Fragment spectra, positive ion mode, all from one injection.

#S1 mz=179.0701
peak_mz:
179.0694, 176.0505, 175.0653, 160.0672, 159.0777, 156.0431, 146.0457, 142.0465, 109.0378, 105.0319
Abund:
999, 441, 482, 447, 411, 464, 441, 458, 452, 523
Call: Tentative composition C10H11O3+. Some main peaks are unassigned, so the spectrum may be mixed. RT = 116 s

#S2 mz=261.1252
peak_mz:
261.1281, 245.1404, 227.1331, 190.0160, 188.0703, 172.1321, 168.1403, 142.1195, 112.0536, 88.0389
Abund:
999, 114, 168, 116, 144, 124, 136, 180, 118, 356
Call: Low-mass fragments fit 88.0389 C3H6NO2+. RT = 123 s

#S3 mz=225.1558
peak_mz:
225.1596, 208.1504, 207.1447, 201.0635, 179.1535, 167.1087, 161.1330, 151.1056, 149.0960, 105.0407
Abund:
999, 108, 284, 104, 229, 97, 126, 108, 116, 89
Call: Losses from the precursor: H2O to 207.1447. RT = 152 s

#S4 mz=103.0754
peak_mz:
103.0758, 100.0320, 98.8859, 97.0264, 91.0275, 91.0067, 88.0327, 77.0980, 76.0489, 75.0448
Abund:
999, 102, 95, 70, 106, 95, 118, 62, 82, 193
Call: Ion C5H11O2+, likely [M+H]+ of C5H10O2; structure open. RT = 162 s

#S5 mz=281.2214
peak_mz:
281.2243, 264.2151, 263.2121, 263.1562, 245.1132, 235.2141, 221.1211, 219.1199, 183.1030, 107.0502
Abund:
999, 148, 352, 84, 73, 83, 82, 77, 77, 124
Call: Losses from the precursor: H2O to 263.2121, CH2O2 to 235.2141. RT = 222 s

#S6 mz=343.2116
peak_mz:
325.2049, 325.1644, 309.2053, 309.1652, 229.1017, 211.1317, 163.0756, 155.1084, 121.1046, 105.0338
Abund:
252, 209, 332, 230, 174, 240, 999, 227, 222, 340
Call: Tentative composition C18H31O6+. Some main peaks are unassigned, so the spectrum may be mixed. RT = 231 s

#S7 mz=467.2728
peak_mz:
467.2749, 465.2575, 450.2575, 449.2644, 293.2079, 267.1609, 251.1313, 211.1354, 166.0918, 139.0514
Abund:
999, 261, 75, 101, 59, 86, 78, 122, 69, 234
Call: Losses from the precursor: H2O to 449.2644. RT = 233 s

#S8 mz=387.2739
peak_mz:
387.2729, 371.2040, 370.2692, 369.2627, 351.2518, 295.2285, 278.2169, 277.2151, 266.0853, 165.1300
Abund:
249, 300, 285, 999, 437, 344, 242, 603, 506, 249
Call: Losses from the precursor: H2O to 369.2627, 2 H2O to 351.2518. RT = 246 s

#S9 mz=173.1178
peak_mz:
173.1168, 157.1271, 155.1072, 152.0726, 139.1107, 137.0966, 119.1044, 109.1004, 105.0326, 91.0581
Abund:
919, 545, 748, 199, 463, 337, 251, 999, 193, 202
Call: Ion C9H17O3+, likely [M+H]+ of C9H16O3; structure open. RT = 275 s

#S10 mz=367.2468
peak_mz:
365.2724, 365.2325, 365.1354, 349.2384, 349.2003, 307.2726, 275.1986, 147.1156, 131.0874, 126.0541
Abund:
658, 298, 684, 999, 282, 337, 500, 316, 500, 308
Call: Unassigned. RT = 286 s

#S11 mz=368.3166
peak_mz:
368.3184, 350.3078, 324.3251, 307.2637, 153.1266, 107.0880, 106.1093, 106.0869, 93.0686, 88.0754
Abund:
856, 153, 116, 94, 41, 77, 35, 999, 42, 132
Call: Probably FA 18:2 amide of diethanolamine, C22H41NO3, as [M+H]+. (p = 0.75). RT = 391 s.
Peak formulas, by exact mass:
  88.0754 C4H10NO+
  93.0686 C7H9+
  106.0869 C4H12NO2+
  153.1266 C10H17O+
  307.2637 C20H35O2+ (C2H7NO lost)
  324.3251 C21H42NO+ (CO2 lost)
  350.3078 C22H40NO2+ (H2O lost)
  368.3184 precursor

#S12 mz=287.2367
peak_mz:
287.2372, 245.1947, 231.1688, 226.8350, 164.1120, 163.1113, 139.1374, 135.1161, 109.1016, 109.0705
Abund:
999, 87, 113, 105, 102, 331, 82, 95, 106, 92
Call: Tentative composition C20H31O+. RT = 437 s

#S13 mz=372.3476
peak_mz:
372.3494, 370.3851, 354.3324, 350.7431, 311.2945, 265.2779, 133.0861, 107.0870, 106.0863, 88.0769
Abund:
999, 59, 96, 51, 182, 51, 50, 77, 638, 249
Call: Ion C22H46NO3+, likely [M+H]+ of C22H45NO3; structure open. (p = 0.82). RT = 446 s.
Peak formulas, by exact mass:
  88.0769 C4H10NO+
  106.0863 C4H12NO2+
  311.2945 C20H39O2+ (C2H7NO lost)
  372.3494 precursor
Possible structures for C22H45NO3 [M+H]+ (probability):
  N,N-bis(2-hydroxyethyl)octadecanamide, CCCCCCCCCCCCCCCCCC(=O)N(CCO)CCO (0.45)
  something else (0.55)

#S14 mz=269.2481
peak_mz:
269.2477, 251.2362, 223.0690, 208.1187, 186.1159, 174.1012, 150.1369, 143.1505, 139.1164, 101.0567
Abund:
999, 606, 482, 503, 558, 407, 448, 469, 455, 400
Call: Tentative composition C17H33O2+. Some main peaks are unassigned, so the spectrum may be mixed. RT = 456 s

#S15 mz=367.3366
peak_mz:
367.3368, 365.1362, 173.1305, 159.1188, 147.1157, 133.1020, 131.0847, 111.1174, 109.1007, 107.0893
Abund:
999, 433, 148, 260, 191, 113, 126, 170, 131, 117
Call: Tentative composition C27H43+. RT = 487 s

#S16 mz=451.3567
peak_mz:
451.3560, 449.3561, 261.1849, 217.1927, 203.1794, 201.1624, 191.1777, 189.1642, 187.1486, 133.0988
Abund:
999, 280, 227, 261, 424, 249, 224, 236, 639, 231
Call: Tentative composition C31H47O2+. RT = 491 s

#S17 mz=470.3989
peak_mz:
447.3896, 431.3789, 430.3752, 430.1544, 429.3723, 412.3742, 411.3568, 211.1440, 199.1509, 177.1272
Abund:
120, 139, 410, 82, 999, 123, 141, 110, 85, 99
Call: Unassigned. RT = 540 s

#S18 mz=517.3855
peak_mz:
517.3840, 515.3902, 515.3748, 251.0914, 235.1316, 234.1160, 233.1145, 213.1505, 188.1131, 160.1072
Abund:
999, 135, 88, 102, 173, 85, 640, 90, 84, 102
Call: Low-mass fragments fit 160.1072 C6H14N3O2+. RT = 541 s

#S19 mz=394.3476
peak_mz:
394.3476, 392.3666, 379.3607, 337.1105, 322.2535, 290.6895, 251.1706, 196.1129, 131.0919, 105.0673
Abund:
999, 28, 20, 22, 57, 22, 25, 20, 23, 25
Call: Tentative composition C28H44N+. RT = 554 s

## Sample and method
Sample origin: Homo sapiens
MS platform: maXis (Bruker Daltonics maXis series)
Preparation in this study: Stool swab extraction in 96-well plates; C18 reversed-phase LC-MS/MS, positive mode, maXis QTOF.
Material: human stool
Project: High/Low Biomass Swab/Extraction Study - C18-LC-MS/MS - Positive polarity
